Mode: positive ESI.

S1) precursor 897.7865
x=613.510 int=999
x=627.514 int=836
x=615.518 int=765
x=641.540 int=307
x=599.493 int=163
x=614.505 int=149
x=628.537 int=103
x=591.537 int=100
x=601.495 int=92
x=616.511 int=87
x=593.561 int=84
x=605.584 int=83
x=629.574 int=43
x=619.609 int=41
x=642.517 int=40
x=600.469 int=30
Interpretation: Tentative composition C56H106NaO6+. This scan alone may not settle the call. tR 28.9 min.

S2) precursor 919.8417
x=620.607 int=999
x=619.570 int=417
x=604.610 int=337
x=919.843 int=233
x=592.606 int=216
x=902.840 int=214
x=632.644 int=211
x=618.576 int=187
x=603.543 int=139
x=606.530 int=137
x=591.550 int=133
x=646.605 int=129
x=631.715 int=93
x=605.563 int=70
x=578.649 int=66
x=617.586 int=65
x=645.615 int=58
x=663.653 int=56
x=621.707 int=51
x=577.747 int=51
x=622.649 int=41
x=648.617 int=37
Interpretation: Tentative composition C57H111N2O6+. Another ion of the same compound would help confirm this. tR 28.8 min.

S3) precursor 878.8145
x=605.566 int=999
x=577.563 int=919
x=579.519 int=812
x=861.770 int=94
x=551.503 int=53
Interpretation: Tentative composition C55H108NO6+. tR 28.6 min.

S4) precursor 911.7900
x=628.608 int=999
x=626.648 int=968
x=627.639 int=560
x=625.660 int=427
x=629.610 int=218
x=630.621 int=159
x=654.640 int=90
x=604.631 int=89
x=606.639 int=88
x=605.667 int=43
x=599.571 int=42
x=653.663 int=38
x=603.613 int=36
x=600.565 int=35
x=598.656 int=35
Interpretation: Tentative composition C57H106NaO6+. What was isolated is the M+2 isotope of that ion. tR 28.8 min.

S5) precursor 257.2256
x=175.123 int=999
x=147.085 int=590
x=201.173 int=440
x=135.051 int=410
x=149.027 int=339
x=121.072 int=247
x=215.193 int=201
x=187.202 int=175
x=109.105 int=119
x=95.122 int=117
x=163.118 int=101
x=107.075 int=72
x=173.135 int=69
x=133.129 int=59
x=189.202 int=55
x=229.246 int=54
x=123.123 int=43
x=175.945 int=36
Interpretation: Ion formula C19H29+; adduct and structure open. This scan alone may not settle the call. Much of the strong signal is not assigned to this ion. tR 28.5 min.

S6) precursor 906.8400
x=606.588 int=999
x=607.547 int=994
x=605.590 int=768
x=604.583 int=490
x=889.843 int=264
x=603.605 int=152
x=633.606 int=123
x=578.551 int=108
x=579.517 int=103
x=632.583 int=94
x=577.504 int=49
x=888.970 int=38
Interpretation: Ion formula C57H110NO6+; adduct and structure open. What was isolated is the M+2 isotope of that ion. tR 28.6 min.

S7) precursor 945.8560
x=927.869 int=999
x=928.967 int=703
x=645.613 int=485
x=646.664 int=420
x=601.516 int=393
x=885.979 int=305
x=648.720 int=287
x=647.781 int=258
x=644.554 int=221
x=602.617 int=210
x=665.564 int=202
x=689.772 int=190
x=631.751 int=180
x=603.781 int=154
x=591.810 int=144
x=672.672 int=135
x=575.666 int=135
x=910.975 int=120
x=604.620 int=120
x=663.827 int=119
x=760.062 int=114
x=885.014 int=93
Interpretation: Tentative composition C59H113N2O6+. Another ion of the same compound would help confirm this. tR 28.6 min.

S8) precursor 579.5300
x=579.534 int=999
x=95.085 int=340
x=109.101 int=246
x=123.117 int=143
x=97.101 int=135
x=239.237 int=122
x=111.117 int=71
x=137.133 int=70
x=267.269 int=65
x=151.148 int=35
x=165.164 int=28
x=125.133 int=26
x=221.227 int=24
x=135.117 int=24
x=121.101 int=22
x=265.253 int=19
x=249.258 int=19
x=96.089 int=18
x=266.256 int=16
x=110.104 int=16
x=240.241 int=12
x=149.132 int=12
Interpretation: Tentative composition C37H71O4+. tR 28.7 min.
Peak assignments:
- m/z 95.085 C7H11+
- m/z 97.101 C7H13+
- m/z 109.101 C8H13+
- m/z 111.117 C8H15+
- m/z 121.101 C9H13+
- m/z 123.117 C9H15+
- m/z 125.133 C9H17+
- m/z 135.117 C10H15+
- m/z 137.133 C10H17+
- m/z 151.148 C11H19+
- m/z 165.164 C12H21+
- m/z 221.227 C16H29+
- m/z 239.237 C16H31O+
- m/z 249.258 C18H33+
- m/z 265.253 C18H33O+
- m/z 267.269 C18H35O+
- m/z 579.534 precursor

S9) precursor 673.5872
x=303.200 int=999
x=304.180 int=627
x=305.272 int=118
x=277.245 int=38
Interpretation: Ion formula C45H78NaO2+; adduct and structure open. This scan alone may not settle the call. tR 28.9 min.

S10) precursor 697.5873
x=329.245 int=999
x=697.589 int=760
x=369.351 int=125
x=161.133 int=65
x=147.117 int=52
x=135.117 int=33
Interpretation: Likely formula C47H78O2 ([M+Na]+, ion C47H78NaO2+). Class: Steroids and steroid derivatives. Confidence 0.95. tR 28.6 min.
Peak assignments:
- m/z 147.117 C11H15+
- m/z 161.133 C12H17+
- m/z 329.245 C20H34NaO2+
- m/z 369.351 C27H45+
- m/z 697.589 precursor

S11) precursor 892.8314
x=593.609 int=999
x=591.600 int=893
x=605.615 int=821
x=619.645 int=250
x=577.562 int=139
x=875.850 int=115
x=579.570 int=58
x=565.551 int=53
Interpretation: Ion formula C56H110NO6+; adduct and structure open. This scan alone may not settle the call. tR 28.9 min.

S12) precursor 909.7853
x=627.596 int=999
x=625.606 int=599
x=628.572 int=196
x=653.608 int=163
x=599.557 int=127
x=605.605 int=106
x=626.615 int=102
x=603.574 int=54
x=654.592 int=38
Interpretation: Ion formula C57H106NaO6+; adduct and structure open. This scan alone may not settle the call. tR 28.6 min.

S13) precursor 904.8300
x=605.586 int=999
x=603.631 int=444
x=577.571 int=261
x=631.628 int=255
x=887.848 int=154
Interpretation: Tentative composition C57H110NO6+. Confidence 0.90. tR 28.6 min.
Peak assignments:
- m/z 605.586 C40H77O3+

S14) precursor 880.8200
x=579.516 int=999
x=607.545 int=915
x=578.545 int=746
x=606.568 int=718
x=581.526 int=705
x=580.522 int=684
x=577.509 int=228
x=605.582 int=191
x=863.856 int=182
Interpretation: Tentative composition C55H108NO6+. What was isolated is the M+2 isotope of that ion. tR 28.7 min.

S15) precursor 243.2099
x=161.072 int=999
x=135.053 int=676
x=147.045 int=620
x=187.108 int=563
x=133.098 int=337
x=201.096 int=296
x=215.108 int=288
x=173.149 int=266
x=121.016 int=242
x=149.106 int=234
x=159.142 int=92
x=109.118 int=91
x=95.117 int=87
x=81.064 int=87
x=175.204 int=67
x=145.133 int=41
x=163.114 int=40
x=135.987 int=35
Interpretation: Ion formula C18H27+; adduct and structure open. This scan alone may not settle the call. Much of the strong signal is not assigned to this ion. tR 28.5 min.

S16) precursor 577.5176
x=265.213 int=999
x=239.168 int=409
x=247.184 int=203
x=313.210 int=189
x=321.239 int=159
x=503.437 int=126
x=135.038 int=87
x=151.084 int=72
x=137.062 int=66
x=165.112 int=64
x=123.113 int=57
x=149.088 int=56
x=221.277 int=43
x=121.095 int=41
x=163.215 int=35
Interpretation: Ion formula C37H69O4+; adduct and structure open. This scan alone may not settle the call. tR 28.7 min.

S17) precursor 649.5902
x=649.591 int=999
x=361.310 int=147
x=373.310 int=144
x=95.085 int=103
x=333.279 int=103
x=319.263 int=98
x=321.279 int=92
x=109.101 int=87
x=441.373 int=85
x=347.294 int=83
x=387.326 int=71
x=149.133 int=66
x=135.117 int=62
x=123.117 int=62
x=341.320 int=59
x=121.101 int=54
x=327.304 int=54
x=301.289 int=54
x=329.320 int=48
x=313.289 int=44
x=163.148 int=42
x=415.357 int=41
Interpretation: Tentative composition C45H77O2+. Confidence 0.77. tR 28.5 min.
Peak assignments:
- m/z 95.085 C7H11+
- m/z 109.101 C8H13+
- m/z 121.101 C9H13+
- m/z 123.117 C9H15+
- m/z 135.117 C10H15+
- m/z 149.133 C11H17+
- m/z 163.148 C12H19+
- m/z 301.289 C22H37+
- m/z 313.289 C23H37+
- m/z 319.263 C21H35O2+
- m/z 321.279 C21H37O2+
- m/z 327.304 C24H39+
- m/z 329.320 C24H41+
- m/z 333.279 C22H37O2+
- m/z 341.320 C25H41+
- m/z 347.294 C23H39O2+
- m/z 361.310 C24H41O2+
- m/z 373.310 C25H41O2+
- m/z 387.326 C26H43O2+
- m/z 415.357 C28H47O2+
- m/z 441.373 C30H49O2+
- m/z 649.591 precursor

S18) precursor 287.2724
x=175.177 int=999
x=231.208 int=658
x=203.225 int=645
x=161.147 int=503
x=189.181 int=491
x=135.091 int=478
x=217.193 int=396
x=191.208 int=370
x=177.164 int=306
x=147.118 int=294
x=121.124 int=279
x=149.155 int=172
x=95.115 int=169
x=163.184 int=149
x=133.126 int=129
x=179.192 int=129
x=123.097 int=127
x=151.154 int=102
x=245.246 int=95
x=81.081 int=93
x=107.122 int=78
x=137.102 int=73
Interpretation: Ion formula C21H35+; adduct and structure open. This scan alone may not settle the call. Much of the strong signal is not assigned to this ion. tR 28.5 min.

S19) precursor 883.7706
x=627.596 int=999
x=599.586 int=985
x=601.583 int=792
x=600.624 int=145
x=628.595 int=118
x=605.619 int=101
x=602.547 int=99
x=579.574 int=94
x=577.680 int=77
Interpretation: Ion formula C55H104NaO6+; adduct and structure open. This scan alone may not settle the call. tR 28.8 min.

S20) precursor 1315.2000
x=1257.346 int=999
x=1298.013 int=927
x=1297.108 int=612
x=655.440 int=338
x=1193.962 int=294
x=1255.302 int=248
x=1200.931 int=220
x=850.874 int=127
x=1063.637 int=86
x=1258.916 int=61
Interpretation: Ion formula C90H156NO4+; adduct and structure open. Another ion of the same compound would help confirm this. Much of the strong signal is not assigned to this ion. tR 28.6 min.

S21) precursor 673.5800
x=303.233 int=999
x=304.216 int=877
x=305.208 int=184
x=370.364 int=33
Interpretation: Tentative composition C45H76NaO2+. What was isolated is the M+2 isotope of that ion. tR 28.5 min.

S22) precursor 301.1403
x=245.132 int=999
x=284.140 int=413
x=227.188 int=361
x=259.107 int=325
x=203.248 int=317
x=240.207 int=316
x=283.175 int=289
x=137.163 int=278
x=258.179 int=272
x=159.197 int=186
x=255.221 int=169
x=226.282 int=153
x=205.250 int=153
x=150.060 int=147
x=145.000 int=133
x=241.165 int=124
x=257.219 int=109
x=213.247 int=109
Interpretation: Tentative composition C16H22NaO4+. This scan alone may not settle the call. tR 28.9 min.

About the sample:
Instrument: LTQ Velos ETD
Method: LC-MS/MS lipidomics, positive mode
Run type: pooled QC
Data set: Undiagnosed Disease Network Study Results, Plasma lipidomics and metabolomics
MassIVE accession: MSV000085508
